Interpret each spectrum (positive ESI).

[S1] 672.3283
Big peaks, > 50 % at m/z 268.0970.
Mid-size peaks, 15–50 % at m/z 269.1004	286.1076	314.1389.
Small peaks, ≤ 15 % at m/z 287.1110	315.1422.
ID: Ranked ion formulas (unconfirmed): C38H46N3O8+, score 0.13. RT = 4.5 min

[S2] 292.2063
Big peaks, > 50 % at m/z 292.2062 [precursor].
Mid-size peaks, 15–50 % at m/z 59.0497	91.0543 [C7H7+]	117.0699 [C9H9+]	131.0856 [C10H11+]	205.1011 [C16H13+ (C5H13N lost)].
Small peaks, ≤ 15 % at m/z 69.0702 [C5H9+]	84.0810 [C5H10N+]	91.8904	95.0856 [C7H11+]	100.0758	101.0594	105.0699 [C8H9+]	114.0213	119.0856 [C9H11+]	128.1073	129.0546	171.1381	191.0857 [C15H11+]	218.1092 [C17H14+•]	233.1323 [C18H17+ (C3H9N lost)]	247.1484 [C19H19+ (C2H7N lost)].
ID: Likely formula C21H25N ([M+H]+, ion C21H26N+). RT = 3.8 min.
Structure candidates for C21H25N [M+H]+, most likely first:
  0.12 Melitracen, CN(C)CCC=C1c2ccccc2C(C)(C)c2ccccc21
  0.08 CN(C)CCCC12CCC(c3ccccc31)c1ccccc12
  0.05 CN(C)CCCC1c2ccccc2C2CC2c2ccccc21
  0.03 CC1Cc2ccccc2C(=CCCN(C)C)c2ccccc21
  0.72 none of these

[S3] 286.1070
Big peaks, > 50 % at m/z 268.0970 [C16H14NO3+ (H2O lost)].
Mid-size peaks, 15–50 % at m/z 269.1005	286.1076 [precursor].
Small peaks, ≤ 15 % at m/z 212.1073.
ID: Likely Coumarin 343, O=C(O)c1cc2cc3c4c(c2oc1=O)CCCN4CCC3 (C16H15NO4, [M+H]+). Likely class: Coumarins and derivatives. RT = 4.5 min.
Structure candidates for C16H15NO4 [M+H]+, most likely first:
  0.82 Coumarin 343, O=C(O)c1cc2cc3c4c(c2oc1=O)CCCN4CCC3
  0.18 none of these

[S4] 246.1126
Big peaks, > 50 % at m/z 228.1021 [C14H14NO2+ (H2O lost)]	246.1126 [precursor].
Mid-size peaks, 15–50 % at m/z 170.0600 [C11H8NO+ (C3H8O2 lost)]	198.0915 [C13H12NO+ (CH4O2 lost)].
Small peaks, ≤ 15 % at m/z 91.9065	124.0871	124.8969	187.2106	194.9351	199.0942	214.0858 [C13H12NO2+ (CH4O lost)]	224.9273	229.1057	239.1864.
ID: The ion is C14H16NO3+. A better scan would help confirm this. RT = 1.2 min

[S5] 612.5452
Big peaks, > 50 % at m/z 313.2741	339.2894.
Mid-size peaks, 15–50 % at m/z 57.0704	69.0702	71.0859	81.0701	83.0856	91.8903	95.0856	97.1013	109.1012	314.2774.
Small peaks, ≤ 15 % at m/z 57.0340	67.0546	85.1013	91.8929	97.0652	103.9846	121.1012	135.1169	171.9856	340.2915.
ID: Fragments with one fitting formula: 135.1169 C10H15+, 121.1012 C9H13+, 109.1012 C8H13+, 97.1013 C7H13+, 97.0652 C6H9O+, 95.0856 C7H11+, 85.1013 C6H13+, 83.0856 C6H11+, 81.0701 C6H9+, 71.0859 C5H11+, 69.0702 C5H9+, 67.0546 C5H7+, 57.0704 C4H9+, 57.0340 C3H5O+. RT = 8.0 min

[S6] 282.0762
Big peaks, > 50 % at m/z 238.0864 [C15H12NO2+ (CO2 lost)]	282.0762 [precursor].
Small peaks, ≤ 15 % at m/z 210.0550 [C13H8NO2+ (C3H4O2 lost)]	210.0915	239.0898.
ID: Likely formula C16H11NO4 ([M+H]+, ion C16H12NO4+). RT = 0.5 min

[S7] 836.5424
Big peaks, > 50 % at m/z 184.0734 [C5H15NO4P+].
Mid-size peaks, 15–50 % at m/z 57.0704 [C4H9+]	67.0546 [C5H7+]	71.0859 [C5H11+]	81.0701 [C6H9+]	83.0856 [C6H11+]	85.1012 [C6H13+]	86.0965 [C5H12N+]	91.0542 [C7H7+]	95.0855 [C7H11+]	97.1012 [C7H13+]	109.1012 [C8H13+]	117.0698 [C9H9+]	131.0855 [C10H11+].
Small peaks, ≤ 15 % at m/z 69.0702 [C5H9+]	79.0545 [C6H7+]	105.0698 [C8H9+]	119.0858 [C9H11+]	123.1169 [C9H15+]	146.9816	185.0768	341.3064 [C21H41O3+].
ID: Likely formula C46H78NO10P ([M+H]+, ion C46H79NO10P+). Likely class: Glycerophospholipids. RT = 6.9 min

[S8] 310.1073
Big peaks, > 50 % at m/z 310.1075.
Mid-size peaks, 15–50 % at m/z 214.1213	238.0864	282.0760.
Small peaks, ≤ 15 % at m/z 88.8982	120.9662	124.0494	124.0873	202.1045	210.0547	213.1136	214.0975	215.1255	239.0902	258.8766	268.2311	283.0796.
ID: Neutral losses: C2H4 to 282.0760. Fragments with one fitting formula: 124.0873 C6H10N3+. RT = 2.2 min

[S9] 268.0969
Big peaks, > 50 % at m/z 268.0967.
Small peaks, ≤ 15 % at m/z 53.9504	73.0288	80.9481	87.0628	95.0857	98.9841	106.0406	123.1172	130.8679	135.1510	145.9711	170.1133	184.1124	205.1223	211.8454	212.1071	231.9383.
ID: The ion is C16H14NO3+. RT = 5.0 min

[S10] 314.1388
Big peaks, > 50 % at m/z 268.0970 [C16H14NO3+ (C2H6O lost)].
Mid-size peaks, 15–50 % at m/z 91.0543 [C7H7+ benzyl/tropylium]	269.1005	286.1076 [C16H16NO4+ (C2H4 lost)].
Small peaks, ≤ 15 % at m/z 149.0234 [C8H5O3+]	153.0886	287.1109.
ID: Likely Coumarin 314, CCOC(=O)c1cc2cc3c4c(c2oc1=O)CCCN4CCC3 (C18H19NO4, [M+H]+). Likely class: Coumarins and derivatives. RT = 5.5 min.
Structure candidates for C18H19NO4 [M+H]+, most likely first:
  0.88 Coumarin 314, CCOC(=O)c1cc2cc3c4c(c2oc1=O)CCCN4CCC3
  0.12 none of these

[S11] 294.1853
Big peaks, > 50 % at m/z 90.9767	91.0543 [C7H7+ benzyl/tropylium]	105.0700 [C8H9+]	233.1327 [C18H17+ (*CCC=C1c2ccccc2CCc2ccccc21)].
Mid-size peaks, 15–50 % at m/z 100.0757 [C5H10NO+]	117.0699 [C9H9+]	155.0856 [C12H11+]	158.9642	191.0859 [C15H11+]	234.1361	294.1866 [precursor].
Small peaks, ≤ 15 % at m/z 58.0656 [C3H8N+ dimethyliminium]	80.9481	118.0734	128.1071 [C7H14NO+]	129.0697 [C10H9+]	141.0698 [C11H9+]	151.0752	170.2180	171.1381	178.0778	218.1088.
ID: Likely Amitriptylinoxide, C[N+](C)([O-])CCC=C1c2ccccc2CCc2ccccc21 (C20H23NO, [M+H]+). Likely class: Dibenzocycloheptenes. RT = 3.7 min.
Structure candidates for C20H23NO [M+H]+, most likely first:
  0.79 Amitriptylinoxide, C[N+](C)([O-])CCC=C1c2ccccc2CCc2ccccc21
  0.21 none of these

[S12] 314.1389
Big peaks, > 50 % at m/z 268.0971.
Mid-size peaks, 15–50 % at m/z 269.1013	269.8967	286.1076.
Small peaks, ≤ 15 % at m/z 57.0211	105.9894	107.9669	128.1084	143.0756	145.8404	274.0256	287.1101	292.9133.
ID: Neutral losses: C2H4 to 286.1076, C2H6O to 268.0971. Ranked ion formulas (unconfirmed): C18H20NO4+, score 0.76. Assuming C18H20NO4+: assigned ions: 286.1076 C16H16NO4+, 268.0971 C16H14NO3+. RT = 8.2 min

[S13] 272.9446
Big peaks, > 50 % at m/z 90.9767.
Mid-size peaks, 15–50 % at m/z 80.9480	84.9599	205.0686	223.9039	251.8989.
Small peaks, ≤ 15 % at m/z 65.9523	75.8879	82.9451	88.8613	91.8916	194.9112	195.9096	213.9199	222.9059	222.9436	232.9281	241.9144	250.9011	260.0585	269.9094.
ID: Likely inorganic or metal-containing ion. RT = 0.2 min

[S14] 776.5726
Big peaks, > 50 % at m/z 89.0598 [C4H9O2+]	133.0859 [C6H13O3+].
Small peaks, ≤ 15 % at m/z 50.9649	67.9141	73.9502	87.0442 [C4H7O2+]	90.0633	91.8908	135.9123	145.9430	177.1120 [C8H17O4+]	285.8120	307.2490 [C16H35O5+]	382.9749	568.1196	603.9184	648.7821	726.4764	729.5775.
ID: Ion formula probably C38H82NO14+. This spectrum alone may not be enough to confirm it. RT = 5.6 min.
Structure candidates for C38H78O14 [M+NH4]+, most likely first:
  0.23 CCCCCCCCCCCCOCCOCCOCCOCCOCCOCCOCCOCCOCCOCCOCCOCCOCCO
  0.77 none of these

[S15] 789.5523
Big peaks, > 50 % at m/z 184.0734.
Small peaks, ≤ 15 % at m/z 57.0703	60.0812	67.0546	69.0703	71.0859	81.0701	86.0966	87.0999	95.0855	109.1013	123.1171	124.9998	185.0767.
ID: Fragments with one fitting formula: 95.0855 C7H11+, 86.0966 C5H12N+, 81.0701 C6H9+, 67.0546 C5H7+. RT = 5.7 min

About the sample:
Acquired on: Q Exactive
This injection: run type: pooled QC; method: pooled QC mix
Keywords: Human milk, Breastmilk
